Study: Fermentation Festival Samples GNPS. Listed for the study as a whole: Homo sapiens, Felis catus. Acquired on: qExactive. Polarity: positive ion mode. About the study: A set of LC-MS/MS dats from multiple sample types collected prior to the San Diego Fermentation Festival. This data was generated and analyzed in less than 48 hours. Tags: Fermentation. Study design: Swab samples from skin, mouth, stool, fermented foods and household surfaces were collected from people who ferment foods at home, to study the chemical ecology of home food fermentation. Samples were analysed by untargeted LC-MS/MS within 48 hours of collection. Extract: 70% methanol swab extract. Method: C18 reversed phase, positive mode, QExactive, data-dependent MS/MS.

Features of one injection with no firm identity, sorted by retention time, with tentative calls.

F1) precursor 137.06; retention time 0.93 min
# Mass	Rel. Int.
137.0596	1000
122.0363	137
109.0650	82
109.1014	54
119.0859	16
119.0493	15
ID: By mass alone: 109.0650 C7H9O+.

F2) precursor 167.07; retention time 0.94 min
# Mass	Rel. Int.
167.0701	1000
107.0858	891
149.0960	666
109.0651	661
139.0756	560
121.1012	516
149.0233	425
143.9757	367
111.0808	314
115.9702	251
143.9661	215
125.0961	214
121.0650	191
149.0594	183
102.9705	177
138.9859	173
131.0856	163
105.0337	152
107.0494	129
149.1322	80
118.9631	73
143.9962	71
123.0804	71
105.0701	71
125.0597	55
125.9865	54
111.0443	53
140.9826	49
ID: By mass alone: 139.0756 C8H11O2+, 123.0804 C8H11O+, 121.0650 C8H9O+, 111.0808 C7H11O+, 109.0651 C7H9O+, 107.0858 C8H11+, 107.0494 C7H7O+, 105.0701 C8H9+.

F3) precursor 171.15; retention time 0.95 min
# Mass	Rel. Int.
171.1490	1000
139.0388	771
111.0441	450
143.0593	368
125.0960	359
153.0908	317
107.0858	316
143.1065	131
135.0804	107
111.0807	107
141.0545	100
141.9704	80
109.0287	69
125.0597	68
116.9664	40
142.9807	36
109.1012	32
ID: By mass alone: 125.0960 C8H13O+, 111.0807 C7H11O+.

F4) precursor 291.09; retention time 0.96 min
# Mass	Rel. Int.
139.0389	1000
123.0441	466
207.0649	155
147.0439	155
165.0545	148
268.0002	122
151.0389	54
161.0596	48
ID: By mass alone: 139.0389 C7H7O3+, 123.0441 C7H7O2+.

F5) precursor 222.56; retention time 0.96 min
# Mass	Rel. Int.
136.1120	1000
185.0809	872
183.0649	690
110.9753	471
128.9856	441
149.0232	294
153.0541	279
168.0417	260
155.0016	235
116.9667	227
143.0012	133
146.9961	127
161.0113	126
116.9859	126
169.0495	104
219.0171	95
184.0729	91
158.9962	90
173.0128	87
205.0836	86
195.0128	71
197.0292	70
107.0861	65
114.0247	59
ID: No confident match or formula.

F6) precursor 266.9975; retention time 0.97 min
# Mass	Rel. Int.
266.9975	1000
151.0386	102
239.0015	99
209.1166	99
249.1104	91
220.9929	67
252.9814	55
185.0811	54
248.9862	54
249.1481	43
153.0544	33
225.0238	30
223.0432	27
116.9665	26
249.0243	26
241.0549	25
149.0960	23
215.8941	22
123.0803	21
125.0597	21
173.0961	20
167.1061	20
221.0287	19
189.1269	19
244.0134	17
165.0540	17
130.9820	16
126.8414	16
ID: Unassigned.

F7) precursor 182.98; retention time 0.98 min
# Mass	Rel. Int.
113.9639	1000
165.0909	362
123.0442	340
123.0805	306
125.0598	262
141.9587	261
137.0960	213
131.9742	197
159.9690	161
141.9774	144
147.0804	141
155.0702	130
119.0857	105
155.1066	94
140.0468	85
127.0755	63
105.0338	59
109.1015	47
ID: No confident match or formula.

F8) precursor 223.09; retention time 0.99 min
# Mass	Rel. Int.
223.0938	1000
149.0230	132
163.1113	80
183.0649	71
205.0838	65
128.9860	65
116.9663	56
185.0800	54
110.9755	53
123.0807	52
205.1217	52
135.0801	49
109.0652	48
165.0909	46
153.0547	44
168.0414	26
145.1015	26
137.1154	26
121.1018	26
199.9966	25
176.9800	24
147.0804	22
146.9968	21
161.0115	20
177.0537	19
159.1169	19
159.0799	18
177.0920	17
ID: By mass alone: 159.1169 C12H15+, 145.1015 C11H13+, 123.0807 C8H11O+, 121.1018 C9H13+, 109.0652 C7H9O+.
